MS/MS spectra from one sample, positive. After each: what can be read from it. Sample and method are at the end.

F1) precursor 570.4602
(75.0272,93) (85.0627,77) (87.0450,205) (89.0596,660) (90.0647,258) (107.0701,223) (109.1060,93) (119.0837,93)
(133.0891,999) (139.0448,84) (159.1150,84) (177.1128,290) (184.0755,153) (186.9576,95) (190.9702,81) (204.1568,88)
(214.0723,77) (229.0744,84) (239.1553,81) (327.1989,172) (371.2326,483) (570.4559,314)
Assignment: Tentative composition C29H64NO9+. Retention time: 238 s.
Fragment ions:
m/z 570.4559 precursor
m/z 177.1128 C8H17O4+
m/z 107.0701 C4H11O3+
m/z 89.0596 C4H9O2+
m/z 87.0450 C4H7O2+

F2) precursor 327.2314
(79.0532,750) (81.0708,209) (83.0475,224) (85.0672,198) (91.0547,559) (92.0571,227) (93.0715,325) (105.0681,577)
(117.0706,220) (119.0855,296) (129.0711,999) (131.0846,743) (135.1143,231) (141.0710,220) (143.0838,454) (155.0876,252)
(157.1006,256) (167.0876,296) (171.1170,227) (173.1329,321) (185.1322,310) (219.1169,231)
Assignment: Tentative composition C20H32NaO2+. Retention time: 217 s.
Fragment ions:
m/z 185.1322 C14H17+
m/z 173.1329 C13H17+
m/z 171.1170 C13H15+
m/z 141.0710 C11H9+
m/z 129.0711 C10H9+
m/z 119.0855 C9H11+
m/z 117.0706 C9H9+
m/z 91.0547 C7H7+
m/z 83.0475 C3H8NaO+
m/z 81.0708 C6H9+
Ranked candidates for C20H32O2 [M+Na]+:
Methandriol, CC12CCC(O)CC1=CCC1C2CCC2(C)C1CCC2(C)O (10%)
Sandaracopimaradienediol, C=CC1(C)C=C2CCC3C(C)(CO)C(O)CCC3(C)C2CC1 (4%)
none of these (86%)

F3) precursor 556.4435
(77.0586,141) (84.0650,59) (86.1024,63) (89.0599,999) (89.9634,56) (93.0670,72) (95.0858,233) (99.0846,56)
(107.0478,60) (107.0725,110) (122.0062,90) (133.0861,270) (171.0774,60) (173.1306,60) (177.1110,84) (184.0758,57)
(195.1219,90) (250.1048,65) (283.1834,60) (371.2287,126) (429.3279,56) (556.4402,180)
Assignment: Tentative composition C28H62NO9+. Retention time: 230 s.
Fragment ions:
m/z 556.4402 precursor
m/z 371.2287 C16H35O9+
m/z 133.0861 C6H13O3+
m/z 95.0858 C7H11+
m/z 89.0599 C4H9O2+
Ranked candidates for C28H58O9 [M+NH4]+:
Octaethylene glycol monododecyl ether, CCCCCCCCCCCCOCCOCCOCCOCCOCCOCCOCCOCCO (46%)
none of these (54%)

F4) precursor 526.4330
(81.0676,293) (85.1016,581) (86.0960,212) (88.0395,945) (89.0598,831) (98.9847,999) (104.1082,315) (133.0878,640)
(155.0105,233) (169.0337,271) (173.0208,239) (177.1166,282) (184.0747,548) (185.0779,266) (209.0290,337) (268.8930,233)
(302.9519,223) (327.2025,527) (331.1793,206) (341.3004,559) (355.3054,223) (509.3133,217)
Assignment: By mass alone: 104.1082 C5H14NO+, 89.0598 C4H9O2+, 88.0395 C3H6NO2+, 86.0960 C5H12N+, 85.1016 C6H13+. Retention time: 241 s.

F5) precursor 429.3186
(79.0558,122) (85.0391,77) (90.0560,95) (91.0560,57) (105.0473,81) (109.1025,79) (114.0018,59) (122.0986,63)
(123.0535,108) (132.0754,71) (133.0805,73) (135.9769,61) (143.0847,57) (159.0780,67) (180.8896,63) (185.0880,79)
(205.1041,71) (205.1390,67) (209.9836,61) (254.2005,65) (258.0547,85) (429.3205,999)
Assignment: Tentative composition C22H46NaO6+. This ion alone may not settle the call. Retention time: 233 s.

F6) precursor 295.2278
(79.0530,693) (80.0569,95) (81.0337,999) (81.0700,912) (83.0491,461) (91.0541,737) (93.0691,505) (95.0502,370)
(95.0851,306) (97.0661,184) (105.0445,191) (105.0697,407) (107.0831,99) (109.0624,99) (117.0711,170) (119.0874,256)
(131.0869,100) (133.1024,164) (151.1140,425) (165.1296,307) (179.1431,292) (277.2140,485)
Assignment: Composition C18H31O3+; not identified further. A better scan would help confirm this. Retention time: 221 s.
Fragment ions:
m/z 179.1431 C12H19O+
m/z 133.1024 C10H13+
m/z 131.0869 C10H11+
m/z 117.0711 C9H9+
m/z 105.0697 C8H9+
m/z 97.0661 C6H9O+
m/z 95.0851 C7H11+
m/z 95.0502 C6H7O+
m/z 93.0691 C7H9+
m/z 91.0541 C7H7+
m/z 83.0491 C5H7O+
m/z 81.0700 C6H9+
m/z 81.0337 C5H5O+

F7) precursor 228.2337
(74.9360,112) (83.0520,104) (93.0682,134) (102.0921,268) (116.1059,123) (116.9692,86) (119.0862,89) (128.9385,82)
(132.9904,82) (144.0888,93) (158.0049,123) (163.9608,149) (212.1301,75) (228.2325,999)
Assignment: C14H30NO+; most likely C14H29NO as [M+H]+. No structure assigned. Retention time: 227 s.

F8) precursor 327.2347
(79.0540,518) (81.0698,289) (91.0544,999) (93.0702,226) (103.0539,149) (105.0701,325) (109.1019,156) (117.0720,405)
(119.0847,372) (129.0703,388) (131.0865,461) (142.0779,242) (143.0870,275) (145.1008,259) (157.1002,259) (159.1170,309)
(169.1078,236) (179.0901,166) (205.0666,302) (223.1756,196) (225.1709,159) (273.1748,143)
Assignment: Tentative composition C22H31O2+. Retention time: 220 s.
Fragment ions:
m/z 159.1170 C12H15+
m/z 145.1008 C11H13+
m/z 143.0870 C11H11+
m/z 142.0779 C11H10+•
m/z 131.0865 C10H11+
m/z 129.0703 C10H9+
m/z 109.1019 C8H13+
m/z 105.0701 C8H9+
m/z 103.0539 C8H7+
m/z 93.0702 C7H9+
m/z 91.0544 C7H7+
m/z 81.0698 C6H9+
m/z 79.0540 C6H7+

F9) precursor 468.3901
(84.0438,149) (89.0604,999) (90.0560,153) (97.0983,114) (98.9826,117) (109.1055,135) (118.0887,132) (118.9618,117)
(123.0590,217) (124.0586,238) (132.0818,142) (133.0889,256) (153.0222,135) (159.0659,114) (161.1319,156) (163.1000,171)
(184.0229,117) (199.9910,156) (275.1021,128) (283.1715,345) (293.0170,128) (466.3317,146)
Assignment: By mass alone: 132.0818 C9H10N+, 90.0560 C3H8NO2+, 89.0604 C4H9O2+. Retention time: 232 s.

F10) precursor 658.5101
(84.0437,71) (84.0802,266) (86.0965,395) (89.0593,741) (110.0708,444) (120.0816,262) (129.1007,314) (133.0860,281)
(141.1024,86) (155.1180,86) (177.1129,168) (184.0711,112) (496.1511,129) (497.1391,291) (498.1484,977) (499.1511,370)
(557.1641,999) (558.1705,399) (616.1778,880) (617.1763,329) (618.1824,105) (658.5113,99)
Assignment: By mass alone: 120.0816 C8H10N+, 89.0593 C4H9O2+, 86.0965 C5H12N+, 84.0802 C5H10N+. Retention time: 237 s.

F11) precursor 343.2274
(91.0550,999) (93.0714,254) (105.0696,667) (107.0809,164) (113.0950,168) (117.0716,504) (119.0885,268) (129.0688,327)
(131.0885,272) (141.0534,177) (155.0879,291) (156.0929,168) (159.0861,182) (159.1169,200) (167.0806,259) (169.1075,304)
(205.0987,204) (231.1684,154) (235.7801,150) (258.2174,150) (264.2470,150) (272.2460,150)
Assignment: Composition C22H31O3+; not identified further. A better scan would help confirm this. Much of the strong signal is not assigned to this ion. Retention time: 221 s.

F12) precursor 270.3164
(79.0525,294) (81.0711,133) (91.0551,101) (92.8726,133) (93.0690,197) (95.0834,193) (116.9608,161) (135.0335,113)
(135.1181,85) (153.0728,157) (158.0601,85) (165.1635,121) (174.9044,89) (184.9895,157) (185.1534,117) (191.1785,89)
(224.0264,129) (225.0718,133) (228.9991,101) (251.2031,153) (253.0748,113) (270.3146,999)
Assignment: Tentative composition C18H40N+. Much of the strong signal is not assigned to this ion. Retention time: 216 s.

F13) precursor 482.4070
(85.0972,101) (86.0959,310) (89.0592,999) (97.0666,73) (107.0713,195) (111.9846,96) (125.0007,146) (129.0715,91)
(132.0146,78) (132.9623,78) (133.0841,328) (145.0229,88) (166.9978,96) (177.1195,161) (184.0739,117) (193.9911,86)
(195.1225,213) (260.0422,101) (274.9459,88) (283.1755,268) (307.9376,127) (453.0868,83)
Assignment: Tentative composition C25H56NO7+. The call may need more than this one scan. Retention time: 240 s.
Fragment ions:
m/z 283.1755 C12H27O7+
m/z 195.1225 C8H19O5+
m/z 107.0713 C4H11O3+

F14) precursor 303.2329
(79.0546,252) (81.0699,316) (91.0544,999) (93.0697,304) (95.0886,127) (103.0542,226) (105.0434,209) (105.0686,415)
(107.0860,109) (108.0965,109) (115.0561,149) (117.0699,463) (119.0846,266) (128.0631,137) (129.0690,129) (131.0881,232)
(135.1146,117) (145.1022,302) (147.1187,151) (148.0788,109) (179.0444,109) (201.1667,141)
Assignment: Composition C20H31O2+; not identified further. A better scan would help confirm this. Retention time: 219 s.
Fragment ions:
m/z 145.1022 C11H13+
m/z 128.0631 C10H8+•
m/z 117.0699 C9H9+
m/z 107.0860 C8H11+
m/z 103.0542 C8H7+
m/z 93.0697 C7H9+
m/z 91.0544 C7H7+
m/z 81.0699 C6H9+
m/z 79.0546 C6H7+
Ranked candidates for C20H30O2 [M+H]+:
Methyl-1-testosterone, CC12C=CC(=O)CC1CCC1C2CCC2(C)C1CCC2(C)O (6%)
CC12CCC3C(CCC4CC(=O)C5CC5C43C)C1CCC2O (3%)
Stenbolone, CC1=CC2(C)C(CCC3C2CCC2(C)C(O)CCC32)CC1=O (3%)
none of these (88%)

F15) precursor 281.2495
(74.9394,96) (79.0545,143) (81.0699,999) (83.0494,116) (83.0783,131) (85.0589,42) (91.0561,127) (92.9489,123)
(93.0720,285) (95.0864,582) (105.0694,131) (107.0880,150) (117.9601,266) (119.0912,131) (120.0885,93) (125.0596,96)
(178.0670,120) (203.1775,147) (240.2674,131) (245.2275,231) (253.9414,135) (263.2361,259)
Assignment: C18H33O2+; most likely C18H32O2 as [M+H]+. No structure assigned. Retention time: 253 s.
Fragment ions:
m/z 263.2361 C18H31O+
m/z 245.2275 C18H29+
m/z 125.0596 C7H9O2+
m/z 105.0694 C8H9+
m/z 95.0864 C7H11+
m/z 83.0494 C5H7O+
m/z 81.0699 C6H9+
m/z 79.0545 C6H7+

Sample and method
Species: Mus musculus
Instrument: maXis
Health: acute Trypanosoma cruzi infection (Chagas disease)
Material: heart tissue
Study: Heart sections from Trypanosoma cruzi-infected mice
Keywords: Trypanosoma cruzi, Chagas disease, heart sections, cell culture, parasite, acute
